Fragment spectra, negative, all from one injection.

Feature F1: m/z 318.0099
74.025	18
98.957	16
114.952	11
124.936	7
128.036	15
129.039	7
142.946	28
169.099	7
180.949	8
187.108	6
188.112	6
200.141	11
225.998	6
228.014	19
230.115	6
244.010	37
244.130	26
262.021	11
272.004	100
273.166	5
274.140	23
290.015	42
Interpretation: Neutral losses: CO to 290.015, CH2O2 to 272.004, C2H2O3 to 244.010. Low-mass fragments fit 128.036 C5H6NO3-, 74.025 C2H4NO2-. Commonly read as 74.025 (glycinate), though other structures fit. Tentative formulas, best first: C10H8NO11- (score 0.84, explains 47%). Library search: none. RT = 127 s Collision energy 30.

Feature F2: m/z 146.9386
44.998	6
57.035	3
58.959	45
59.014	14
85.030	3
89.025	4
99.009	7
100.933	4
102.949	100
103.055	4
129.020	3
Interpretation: Reads as iron adduct ion (FeC2H3O4-). Confidence 0.97. RT = 127 s Collision energy 30.

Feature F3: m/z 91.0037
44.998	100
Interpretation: Neutral losses: CH2O2 to 44.998. Ion formula C2H3O4-; adduct and structure open. A better scan would help confirm this. Confidence 0.95. RT = 128 s Collision energy 30.

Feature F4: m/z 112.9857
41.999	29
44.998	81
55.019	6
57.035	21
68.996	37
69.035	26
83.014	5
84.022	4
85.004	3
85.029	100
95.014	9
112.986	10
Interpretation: Neutral losses: CO2 to 68.996. Ion formula C2F3O2-; adduct and structure open. Some main peaks are unassigned, so the spectrum may be mixed. The spectrum may be mixed. RT = 128 s Collision energy 30.

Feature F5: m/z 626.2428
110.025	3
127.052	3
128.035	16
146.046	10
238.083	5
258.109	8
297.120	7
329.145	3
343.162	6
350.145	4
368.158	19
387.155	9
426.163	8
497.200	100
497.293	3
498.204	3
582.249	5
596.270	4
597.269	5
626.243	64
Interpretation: Neutral losses: C5H7NO3 to 497.200. Assigned ions: 497.200 C20H29N6O9-, 368.158 C15H22N5O6-, 128.035 C5H6NO3-. Likely formula C25H37N7O12 ([M-H]-, ion C25H36N7O12-). Confidence 0.74. RT = 128 s Collision energy 30.

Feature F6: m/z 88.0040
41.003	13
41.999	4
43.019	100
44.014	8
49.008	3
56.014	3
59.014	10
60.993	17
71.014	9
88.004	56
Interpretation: Neutral losses: HCN to 60.993. Low-mass fragments fit 41.003 C2HO-. Formula: undetermined. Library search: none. RT = 128 s Collision energy 30.

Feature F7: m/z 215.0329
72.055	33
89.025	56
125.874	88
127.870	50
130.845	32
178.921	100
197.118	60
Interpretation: Likely inorganic or metal-containing ion. Confidence 0.80. RT = 129 s Collision energy 30.

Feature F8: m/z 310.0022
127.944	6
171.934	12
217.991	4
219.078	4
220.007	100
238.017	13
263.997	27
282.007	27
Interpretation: Neutral losses: CO to 282.007, CH2O2 to 263.997. Formula: undetermined. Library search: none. RT = 130 s Collision energy 30.

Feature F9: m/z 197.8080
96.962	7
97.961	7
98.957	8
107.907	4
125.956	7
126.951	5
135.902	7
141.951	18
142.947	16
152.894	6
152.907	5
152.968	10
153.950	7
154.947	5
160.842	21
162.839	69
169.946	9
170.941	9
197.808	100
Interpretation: Likely inorganic or metal-containing ion. Confidence 0.80. The spectrum may be mixed. RT = 130 s Collision energy 30.

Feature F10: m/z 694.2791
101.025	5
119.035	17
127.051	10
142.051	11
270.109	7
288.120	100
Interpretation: Likely formula C27H45N5O16 ([M-H]-, ion C27H44N5O16-). Confidence 0.99. RT = 131 s Collision energy 30.
Possible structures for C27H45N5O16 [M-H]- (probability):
0.19 (NAG)(NAM)-Aq, CC(=O)NC1C(OC2C(CO)OC(O)C(NC(C)=O)C2OC(C)C(=O)NC(C)C(=O)NC(CCC(=O)O)C(N)=O)OC(CO)C(O)C1O
0.08 glucosaminylmuramyl dipeptide, CC(=O)NC(C=O)C(OC(C)C(=O)NC(C)C(=O)NC(CCC(=O)O)C(N)=O)C(OC1OC(CO)C(O)C(O)C1NC(C)=O)C(O)CO
0.73 none of these

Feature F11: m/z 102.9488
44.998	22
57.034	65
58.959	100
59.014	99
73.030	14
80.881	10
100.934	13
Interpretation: Neutral losses: CO2 to 58.959. Formula: undetermined. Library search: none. The spectrum may be mixed. RT = 131 s Collision energy 30.

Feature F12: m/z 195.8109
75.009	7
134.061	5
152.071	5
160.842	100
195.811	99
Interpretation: Likely inorganic or metal-containing ion. A better scan would help confirm this. Confidence 0.78. RT = 131 s Collision energy 30.

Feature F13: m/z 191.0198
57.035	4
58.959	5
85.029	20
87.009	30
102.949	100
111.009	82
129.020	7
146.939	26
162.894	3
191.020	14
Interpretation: Likely Citric acid, O=C(O)CC(O)(CC(=O)O)C(=O)O (C6H8O7, [M-H]-). Likely class: Carboxylic acids and derivatives. Confidence 0.75. The spectrum may be mixed. RT = 131 s Collision energy 30.
Possible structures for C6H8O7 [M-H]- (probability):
0.75 Citric acid, O=C(O)CC(O)(CC(=O)O)C(=O)O
0.25 none of these

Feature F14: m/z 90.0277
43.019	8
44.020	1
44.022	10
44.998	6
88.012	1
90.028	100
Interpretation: Neutral losses: CH2O2 to 44.022. Ion formula C3H5O3-; adduct and structure open. The selected precursor is its M+1 isotope peak. Confidence 0.98. RT = 131 s Collision energy 30.

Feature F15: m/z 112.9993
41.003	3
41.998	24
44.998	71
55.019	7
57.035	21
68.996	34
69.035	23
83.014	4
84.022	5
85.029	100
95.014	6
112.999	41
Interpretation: Assigned ions: 44.998 CHO2-, 41.998 CNO-. Likely formula C3H2N2O3 ([M-H]-, ion C3HN2O3-). The spectrum may be mixed. RT = 131 s Collision energy 30.

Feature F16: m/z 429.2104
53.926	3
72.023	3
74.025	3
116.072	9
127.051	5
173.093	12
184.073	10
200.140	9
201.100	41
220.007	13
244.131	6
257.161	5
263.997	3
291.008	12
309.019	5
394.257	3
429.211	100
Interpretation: Likely formula C17H30N6O7 ([M-H]-, ion C17H29N6O7-). A better scan would help confirm this. Confidence 0.73. RT = 131 s Collision energy 30.

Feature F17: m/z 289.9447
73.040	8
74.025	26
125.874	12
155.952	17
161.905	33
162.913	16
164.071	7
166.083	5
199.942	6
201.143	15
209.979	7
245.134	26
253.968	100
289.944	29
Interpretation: Likely inorganic or metal-containing ion. Confidence 0.80. RT = 131 s Collision energy 30.

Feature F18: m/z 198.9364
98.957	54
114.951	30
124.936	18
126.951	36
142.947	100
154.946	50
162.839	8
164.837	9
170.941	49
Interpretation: Likely inorganic or metal-containing ion. Confidence 0.80. RT = 132 s Collision energy 30.

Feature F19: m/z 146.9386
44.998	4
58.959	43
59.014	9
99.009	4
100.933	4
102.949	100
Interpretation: Reads as iron adduct ion (FeC2H3O4-). Confidence 0.97. RT = 132 s Collision energy 30.

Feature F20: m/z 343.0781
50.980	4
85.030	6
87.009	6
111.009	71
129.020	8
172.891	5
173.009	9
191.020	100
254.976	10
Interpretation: Low-mass fragments fit 173.009 C6H5O6-, 111.009 C5H3O3-, 87.009 C3H3O3-, 85.030 C4H5O2-. Formula: undetermined. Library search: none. RT = 132 s Collision energy 30.

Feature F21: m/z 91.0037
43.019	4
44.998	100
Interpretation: Neutral losses: CH2O2 to 44.998. Ion formula C2H3O4-; adduct and structure open. A better scan would help confirm this. Confidence 0.95. RT = 132 s Collision energy 30.

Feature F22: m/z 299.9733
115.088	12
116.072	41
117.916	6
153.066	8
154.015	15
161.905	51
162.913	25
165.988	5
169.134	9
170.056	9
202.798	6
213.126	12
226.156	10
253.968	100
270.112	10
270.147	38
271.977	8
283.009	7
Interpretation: Likely inorganic or metal-containing ion. A better scan would help confirm this. Confidence 0.78. The spectrum may be mixed. RT = 132 s Collision energy 30.

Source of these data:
Source: Lacticaseibacillus casei
MS platform: Thermo Orbitrap Exploris 120
Study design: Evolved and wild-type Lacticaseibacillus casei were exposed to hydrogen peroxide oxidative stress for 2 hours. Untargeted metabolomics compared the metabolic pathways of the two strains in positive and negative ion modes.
Genotype: wild type
Time: 2 hours
Treatment: hydrogen peroxide oxidative stress
Method: negative ion mode, reversed phase
Material: bacterial cells
Medium: MRS
Dose: 1.5 mM
Project: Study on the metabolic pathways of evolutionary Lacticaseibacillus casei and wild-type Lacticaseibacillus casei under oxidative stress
